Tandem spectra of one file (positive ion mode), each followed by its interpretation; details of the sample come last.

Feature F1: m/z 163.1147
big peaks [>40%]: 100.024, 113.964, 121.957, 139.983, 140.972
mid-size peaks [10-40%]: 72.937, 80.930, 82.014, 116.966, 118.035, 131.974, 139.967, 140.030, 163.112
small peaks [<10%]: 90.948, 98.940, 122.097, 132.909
Formula: undetermined. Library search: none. RT = 2.1 min

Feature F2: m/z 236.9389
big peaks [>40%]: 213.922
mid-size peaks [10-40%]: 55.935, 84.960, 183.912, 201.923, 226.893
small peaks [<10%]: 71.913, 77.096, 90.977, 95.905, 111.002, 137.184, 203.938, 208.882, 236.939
Likely inorganic or metal-containing ion. RT = 6.9 min

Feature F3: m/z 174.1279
big peaks [>40%]: 174.128 [C12H16N+ (precursor)]
mid-size peaks [10-40%]: 132.081 [C9H10N+ (loss of C3H6)]
small peaks [<10%]: 83.903, 159.105
Likely formula C12H15N ([M+H]+, ion C12H16N+). RT = 13.6 min.
Possible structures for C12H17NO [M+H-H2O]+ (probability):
  0.11 Pentedrone, CCCC(NC)C(=O)c1ccccc1
  0.89 something else

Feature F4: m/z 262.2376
big peaks [>40%]: 214.217 [C13H28NO+ (loss of CH4O2)], 262.237 [C14H32NO3+ (precursor)]
mid-size peaks [10-40%]: 88.076 [C4H10NO+]
small peaks [<10%]: 91.023, 128.844
Likely formula C14H31NO3 ([M+H]+, ion C14H32NO3+). RT = 2.2 min.
Possible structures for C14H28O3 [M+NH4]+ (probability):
  0.08 13-methoxytridecanoic acid, COCCCCCCCCCCCCC(=O)O
  0.03 methyl 13-hydroxytridecanoate, COC(=O)CCCCCCCCCCCCO
  0.89 something else

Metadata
Mass spectrometer: Q Exactive
Run type: blank
Method: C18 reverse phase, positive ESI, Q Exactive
Dataset: ABX 3D Mouse Plates 17-21
Tags: Antibiotics, mouse models
MassIVE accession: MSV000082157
